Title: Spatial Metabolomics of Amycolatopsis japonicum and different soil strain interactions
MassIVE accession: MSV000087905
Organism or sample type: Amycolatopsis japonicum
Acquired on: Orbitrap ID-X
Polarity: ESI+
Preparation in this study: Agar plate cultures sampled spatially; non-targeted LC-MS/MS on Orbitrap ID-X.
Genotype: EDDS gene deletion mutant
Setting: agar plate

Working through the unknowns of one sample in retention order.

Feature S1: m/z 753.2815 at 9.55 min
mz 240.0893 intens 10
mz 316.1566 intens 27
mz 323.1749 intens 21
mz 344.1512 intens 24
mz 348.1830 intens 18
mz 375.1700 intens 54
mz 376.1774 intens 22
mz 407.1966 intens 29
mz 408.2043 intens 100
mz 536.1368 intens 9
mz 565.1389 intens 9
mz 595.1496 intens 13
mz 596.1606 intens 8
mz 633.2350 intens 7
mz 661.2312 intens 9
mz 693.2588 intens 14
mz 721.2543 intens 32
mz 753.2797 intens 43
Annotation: Candidate ion formulas, none certain: C45H41N2O9+ (score 0.24, explains 94%). Neutral losses: CH4O to 721.2543, C2H4O2 to 693.2588.

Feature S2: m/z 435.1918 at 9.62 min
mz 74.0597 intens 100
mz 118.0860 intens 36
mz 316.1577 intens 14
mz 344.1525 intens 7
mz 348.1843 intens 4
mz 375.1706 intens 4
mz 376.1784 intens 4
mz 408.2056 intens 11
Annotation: Low-mass fragments fit 118.0860 C5H12NO2+, 74.0597 C3H8NO+.

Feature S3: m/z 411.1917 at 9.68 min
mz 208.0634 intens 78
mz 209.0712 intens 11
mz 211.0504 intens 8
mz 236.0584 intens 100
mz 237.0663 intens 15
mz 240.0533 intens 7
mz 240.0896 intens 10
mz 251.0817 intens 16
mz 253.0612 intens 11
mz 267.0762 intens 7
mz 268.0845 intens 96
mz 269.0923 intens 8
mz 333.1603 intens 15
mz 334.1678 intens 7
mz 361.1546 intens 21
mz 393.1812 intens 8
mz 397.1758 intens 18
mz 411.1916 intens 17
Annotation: [M+H]+ of C23H26N2O5; a weak lead is COC(=O)c1cccc2nc3c(C(O)C(CCC(C)C)C(=O)OC)cccc3nc12 or something close to it. Likely class: Diazanaphthalenes. (p = 0.51).
Assigned peaks: 208.0634 C13H8N2O+•; 209.0712 C13H9N2O+; 211.0504 C12H7N2O2+; 236.0584 C14H8N2O2+•; 237.0663 C14H9N2O2+; 251.0817 C15H11N2O2+; 253.0612 C14H9N2O3+; 267.0762 C15H11N2O3+; 268.0845 C15H12N2O3+•; 269.0923 C15H13N2O3+; 333.1603 C21H21N2O2+ (loss of C2H6O3); 361.1546 C22H21N2O3+ (loss of CH6O2); 393.1812 C23H25N2O4+ (loss of H2O); 397.1758 C22H25N2O5+ (loss of CH2); 411.1916 precursor
Chance of each structure for C23H26N2O5 [M+H]+: COC(=O)c1cccc2nc3c(C(O)C(CCC(C)C)C(=O)OC)cccc3nc12: 0.14; CCCCCC(C(=O)OC)C(O)c1cccc2nc3c(C(=O)OC)cccc3nc12: 0.05; none of these: 0.81

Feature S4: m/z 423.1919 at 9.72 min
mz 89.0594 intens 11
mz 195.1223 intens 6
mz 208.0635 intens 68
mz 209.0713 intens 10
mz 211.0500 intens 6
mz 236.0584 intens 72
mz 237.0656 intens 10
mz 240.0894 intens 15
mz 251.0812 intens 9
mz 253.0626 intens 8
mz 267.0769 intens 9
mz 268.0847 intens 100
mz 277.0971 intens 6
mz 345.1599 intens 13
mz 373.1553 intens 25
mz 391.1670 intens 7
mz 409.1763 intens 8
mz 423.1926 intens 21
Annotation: Ion C24H27N2O5+, likely [M+H]+ of C24H26N2O5; structure open. Likely class: Diazanaphthalenes. (p = 0.90).
Assigned peaks: 195.1223 C8H19O5+; 208.0635 C13H8N2O+•; 209.0713 C13H9N2O+; 211.0500 C12H7N2O2+; 236.0584 C14H8N2O2+•; 237.0656 C14H9N2O2+; 240.0894 C14H12N2O2+•; 251.0812 C15H11N2O2+; 267.0769 C15H11N2O3+; 268.0847 C15H12N2O3+•; 277.0971 C17H13N2O2+; 345.1599 C22H21N2O2+ (loss of C2H6O3); 373.1553 C23H21N2O3+ (loss of CH6O2); 409.1763 C23H25N2O5+ (loss of CH2); 423.1926 precursor

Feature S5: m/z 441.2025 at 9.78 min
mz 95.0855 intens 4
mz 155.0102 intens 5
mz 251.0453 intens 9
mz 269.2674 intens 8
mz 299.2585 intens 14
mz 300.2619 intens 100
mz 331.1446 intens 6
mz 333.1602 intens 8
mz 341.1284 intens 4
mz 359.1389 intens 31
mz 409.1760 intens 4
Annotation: Ion C24H29N2O6+, likely [M+H]+ of C24H28N2O6; structure open. Much of the strong signal is not assigned to this ion.

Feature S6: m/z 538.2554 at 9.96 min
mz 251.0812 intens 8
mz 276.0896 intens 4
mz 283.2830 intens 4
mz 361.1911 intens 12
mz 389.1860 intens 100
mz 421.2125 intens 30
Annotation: Candidate ion formulas, none certain: C29H36N3O7+ (score 0.42, explains 79%).

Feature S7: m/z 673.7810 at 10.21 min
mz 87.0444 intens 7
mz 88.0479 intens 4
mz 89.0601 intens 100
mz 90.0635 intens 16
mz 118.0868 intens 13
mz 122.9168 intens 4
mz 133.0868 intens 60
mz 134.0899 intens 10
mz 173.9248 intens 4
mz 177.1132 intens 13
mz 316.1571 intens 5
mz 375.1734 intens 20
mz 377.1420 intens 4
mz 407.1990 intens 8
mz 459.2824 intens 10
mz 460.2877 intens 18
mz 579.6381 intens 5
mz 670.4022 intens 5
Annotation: Low-mass fragments fit 89.0601 C4H9O2+, 87.0444 C4H7O2+. Often a marker: 89.0601 (polyethylene glycol unit); isomers are possible.

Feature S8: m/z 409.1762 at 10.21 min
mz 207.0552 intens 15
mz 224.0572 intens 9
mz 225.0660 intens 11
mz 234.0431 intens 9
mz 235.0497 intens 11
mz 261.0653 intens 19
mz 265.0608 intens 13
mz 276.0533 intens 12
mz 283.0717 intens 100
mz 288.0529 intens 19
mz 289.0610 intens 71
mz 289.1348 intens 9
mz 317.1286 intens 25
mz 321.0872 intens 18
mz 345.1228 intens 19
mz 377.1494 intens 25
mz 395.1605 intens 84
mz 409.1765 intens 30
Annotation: Candidate ion formulas, none certain: C23H25N2O5+ (score 0.55, explains 73%). Top candidate: [M+H]+ of C23H24N2O5. Assuming C23H25N2O5+: fragments: 395.1605 C22H23N2O5+, 377.1494 C22H21N2O4+, 345.1228 C21H17N2O3+, 321.0872 C18H13N2O4+, 317.1286 C20H17N2O2+, 283.0717 C15H11N2O4+, 265.0608 C15H9N2O3+, 261.0653 C16H9N2O2+, 225.0660 C13H9N2O2+, 207.0552 C13H7N2O+. Neutral losses: CH4O to 377.1494.

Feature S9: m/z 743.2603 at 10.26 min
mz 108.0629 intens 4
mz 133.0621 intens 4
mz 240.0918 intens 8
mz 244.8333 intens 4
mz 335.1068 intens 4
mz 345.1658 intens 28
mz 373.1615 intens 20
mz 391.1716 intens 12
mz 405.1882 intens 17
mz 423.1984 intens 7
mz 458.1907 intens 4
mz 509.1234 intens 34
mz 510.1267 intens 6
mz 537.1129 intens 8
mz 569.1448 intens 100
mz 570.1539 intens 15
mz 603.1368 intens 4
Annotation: Candidate ion formulas, none certain: C35H43N4O12S+ (score 0.08, explains 90%).

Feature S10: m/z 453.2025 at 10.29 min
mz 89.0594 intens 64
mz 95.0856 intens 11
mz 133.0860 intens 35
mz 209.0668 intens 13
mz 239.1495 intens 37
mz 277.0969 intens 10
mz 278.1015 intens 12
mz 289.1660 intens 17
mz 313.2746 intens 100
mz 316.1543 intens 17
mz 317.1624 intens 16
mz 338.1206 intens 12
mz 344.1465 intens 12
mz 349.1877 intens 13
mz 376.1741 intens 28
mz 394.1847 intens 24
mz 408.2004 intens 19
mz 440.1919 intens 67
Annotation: Low-mass fragments fit 133.0860 C6H13O3+, 95.0856 C7H11+, 89.0594 C4H9O2+. Often a marker: 133.0860 (polyethylene glycol unit), 89.0594 (polyethylene glycol unit); isomers are possible.

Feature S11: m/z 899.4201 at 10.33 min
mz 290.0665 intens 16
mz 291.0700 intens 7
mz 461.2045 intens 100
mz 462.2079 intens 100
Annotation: [2M+Na]+ of C25H30N2O5; a weak lead is CCC(C)CCCC(C(=O)OC)C(O)c1cccc2nc3c(C(=O)OC)cccc3nc12 or something close to it. Likely class: Diazanaphthalenes. Another ion of the same compound would help confirm this. (p = 0.50).
Assigned peaks: 290.0665 C14H12NO6+; 461.2045 C25H30N2NaO5+

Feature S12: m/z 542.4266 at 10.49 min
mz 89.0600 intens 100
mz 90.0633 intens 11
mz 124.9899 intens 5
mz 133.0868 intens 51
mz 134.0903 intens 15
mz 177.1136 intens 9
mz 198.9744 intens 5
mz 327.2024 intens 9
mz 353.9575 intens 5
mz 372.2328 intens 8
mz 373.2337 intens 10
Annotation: Ion C27H60NO9+, likely [M+NH4]+ of C27H56O9; structure open. A better scan would help confirm this. (p = 0.78).
Assigned peaks: 89.0600 C4H9O2+
Chance of each structure for C27H56O9 [M+NH4]+: CCCCCCCCCCCOCCOCCOCCOCCOCCOCCOCCOCCO: 0.10; none of these: 0.90

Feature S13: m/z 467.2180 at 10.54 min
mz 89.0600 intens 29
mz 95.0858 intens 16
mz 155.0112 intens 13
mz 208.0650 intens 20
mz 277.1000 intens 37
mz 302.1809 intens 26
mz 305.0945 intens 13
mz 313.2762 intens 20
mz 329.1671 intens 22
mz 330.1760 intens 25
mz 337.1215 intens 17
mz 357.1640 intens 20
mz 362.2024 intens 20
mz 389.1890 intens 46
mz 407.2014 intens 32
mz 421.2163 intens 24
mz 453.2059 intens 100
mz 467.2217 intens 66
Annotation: Low-mass fragments fit 95.0858 C7H11+, 89.0600 C4H9O2+. Often a marker: 89.0600 (polyethylene glycol unit); isomers are possible.

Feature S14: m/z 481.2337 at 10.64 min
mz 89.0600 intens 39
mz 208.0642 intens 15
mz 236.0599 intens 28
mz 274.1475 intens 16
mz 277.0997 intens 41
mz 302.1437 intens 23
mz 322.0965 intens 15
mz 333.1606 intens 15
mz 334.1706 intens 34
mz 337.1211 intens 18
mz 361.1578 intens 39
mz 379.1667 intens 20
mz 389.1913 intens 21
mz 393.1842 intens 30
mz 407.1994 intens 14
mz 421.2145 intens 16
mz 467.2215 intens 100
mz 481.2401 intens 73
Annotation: Low-mass fragments fit 89.0600 C4H9O2+. Often a marker: 89.0600 (polyethylene glycol unit); isomers are possible.

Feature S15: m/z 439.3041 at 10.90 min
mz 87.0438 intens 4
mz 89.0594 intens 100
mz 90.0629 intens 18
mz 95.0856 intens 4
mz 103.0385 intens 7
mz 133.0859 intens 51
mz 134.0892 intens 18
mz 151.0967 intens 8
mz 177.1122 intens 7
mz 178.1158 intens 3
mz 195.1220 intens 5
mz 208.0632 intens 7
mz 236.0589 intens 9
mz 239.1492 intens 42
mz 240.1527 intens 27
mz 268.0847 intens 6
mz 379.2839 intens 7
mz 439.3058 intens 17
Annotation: Ion formula probably C23H44NaO6+. (p = 0.69).
Assigned peaks: 87.0438 C4H7O2+; 103.0385 C4H7O3+; 151.0967 C6H15O4+; 195.1220 C8H19O5+; 239.1492 C10H23O6+; 379.2839 C23H39O4+ (loss of H5NaO2); 439.3058 precursor

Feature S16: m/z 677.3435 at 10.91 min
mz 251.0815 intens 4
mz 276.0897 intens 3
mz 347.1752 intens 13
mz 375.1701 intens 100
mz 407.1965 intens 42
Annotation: Candidate ion formulas, none certain: C38H49N2O9+ (score 0.24, explains 100%).

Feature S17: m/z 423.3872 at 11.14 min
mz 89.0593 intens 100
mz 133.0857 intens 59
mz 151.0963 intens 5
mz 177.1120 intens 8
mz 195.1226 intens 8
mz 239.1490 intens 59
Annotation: Ion C23H52NO5+, likely [M+NH4]+ of C23H48O5; structure open. The selected precursor is its M+1 isotope peak. (p = 0.86)

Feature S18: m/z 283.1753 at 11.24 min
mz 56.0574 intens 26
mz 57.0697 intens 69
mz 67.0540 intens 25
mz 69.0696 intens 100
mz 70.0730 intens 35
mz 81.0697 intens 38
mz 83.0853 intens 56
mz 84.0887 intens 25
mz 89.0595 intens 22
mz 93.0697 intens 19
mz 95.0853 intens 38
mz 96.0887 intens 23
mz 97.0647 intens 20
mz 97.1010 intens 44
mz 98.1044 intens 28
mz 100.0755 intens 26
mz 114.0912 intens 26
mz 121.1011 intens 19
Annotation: Ion formula probably C12H27O7+. Possibly formed in the source. (p = 0.90).
Assigned peaks: 57.0697 C4H9+; 67.0540 C5H7+; 69.0696 C5H9+; 81.0697 C6H9+; 83.0853 C6H11+; 89.0595 C4H9O2+; 93.0697 C7H9+; 95.0853 C7H11+; 97.0647 C6H9O+; 97.1010 C7H13+; 121.1011 C9H13+

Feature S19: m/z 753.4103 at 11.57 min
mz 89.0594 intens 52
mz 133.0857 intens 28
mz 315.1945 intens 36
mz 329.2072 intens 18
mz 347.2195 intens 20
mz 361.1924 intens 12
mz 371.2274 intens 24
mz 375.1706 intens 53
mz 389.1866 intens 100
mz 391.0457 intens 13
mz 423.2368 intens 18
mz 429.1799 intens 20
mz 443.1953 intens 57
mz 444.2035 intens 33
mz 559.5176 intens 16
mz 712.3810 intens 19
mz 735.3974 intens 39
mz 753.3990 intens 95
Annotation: Neutral losses: H2O to 735.3974. Low-mass fragments fit 133.0857 C6H13O3+, 89.0594 C4H9O2+. Often a marker: 133.0857 (polyethylene glycol unit), 89.0594 (polyethylene glycol unit); isomers are possible.

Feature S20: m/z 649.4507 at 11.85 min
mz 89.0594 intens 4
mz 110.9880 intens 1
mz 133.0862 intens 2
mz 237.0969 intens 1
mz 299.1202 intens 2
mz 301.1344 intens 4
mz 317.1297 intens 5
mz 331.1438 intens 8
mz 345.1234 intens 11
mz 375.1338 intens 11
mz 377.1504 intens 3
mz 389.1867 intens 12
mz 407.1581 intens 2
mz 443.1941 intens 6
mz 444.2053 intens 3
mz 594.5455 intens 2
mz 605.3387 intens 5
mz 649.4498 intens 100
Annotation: Composition C32H66NaO11+; not identified further. Another ion of the same compound would help confirm this.

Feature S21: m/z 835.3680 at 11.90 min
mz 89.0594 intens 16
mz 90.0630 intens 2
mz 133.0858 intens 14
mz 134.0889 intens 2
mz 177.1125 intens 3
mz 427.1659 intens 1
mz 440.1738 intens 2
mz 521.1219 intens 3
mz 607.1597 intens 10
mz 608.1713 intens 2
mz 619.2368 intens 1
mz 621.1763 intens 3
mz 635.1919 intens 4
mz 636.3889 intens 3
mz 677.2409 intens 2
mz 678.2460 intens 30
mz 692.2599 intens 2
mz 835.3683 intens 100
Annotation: Low-mass fragments fit 133.0858 C6H13O3+, 89.0594 C4H9O2+. Often a marker: 133.0858 (polyethylene glycol unit), 89.0594 (polyethylene glycol unit); isomers are possible.

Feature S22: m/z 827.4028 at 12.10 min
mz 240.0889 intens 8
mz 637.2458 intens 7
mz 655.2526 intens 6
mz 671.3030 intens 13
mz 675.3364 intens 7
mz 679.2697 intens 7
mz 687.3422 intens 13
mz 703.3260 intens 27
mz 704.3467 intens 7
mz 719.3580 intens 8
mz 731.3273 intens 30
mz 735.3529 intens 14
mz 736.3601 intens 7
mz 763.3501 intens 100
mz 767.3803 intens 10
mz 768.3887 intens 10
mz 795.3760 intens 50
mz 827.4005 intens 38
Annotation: Neutral losses: CH4O to 795.3760.

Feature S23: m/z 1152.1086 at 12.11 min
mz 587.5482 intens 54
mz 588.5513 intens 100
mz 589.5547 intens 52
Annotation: Composition C72H144N4NaO4+; not identified further. Another ion of the same compound would help confirm this. Much of the strong signal is not assigned to this ion.

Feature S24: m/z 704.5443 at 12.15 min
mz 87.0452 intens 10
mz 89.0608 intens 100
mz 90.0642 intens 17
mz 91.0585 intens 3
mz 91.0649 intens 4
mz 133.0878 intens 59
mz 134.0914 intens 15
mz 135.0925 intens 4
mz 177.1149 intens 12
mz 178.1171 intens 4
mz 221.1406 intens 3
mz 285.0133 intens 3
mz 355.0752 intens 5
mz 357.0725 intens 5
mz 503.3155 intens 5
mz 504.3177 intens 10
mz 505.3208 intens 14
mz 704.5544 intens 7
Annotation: Ion formula probably C35H76NO12+. The selected precursor is its M+2 isotope peak.

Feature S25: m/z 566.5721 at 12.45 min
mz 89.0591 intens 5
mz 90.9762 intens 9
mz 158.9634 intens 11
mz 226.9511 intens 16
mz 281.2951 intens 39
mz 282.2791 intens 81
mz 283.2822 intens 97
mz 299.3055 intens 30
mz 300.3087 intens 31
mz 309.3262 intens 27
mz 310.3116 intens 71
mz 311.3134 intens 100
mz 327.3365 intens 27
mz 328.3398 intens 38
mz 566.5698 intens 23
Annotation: Composition C36H73N2O2+; not identified further. The selected precursor is its M+1 isotope peak.
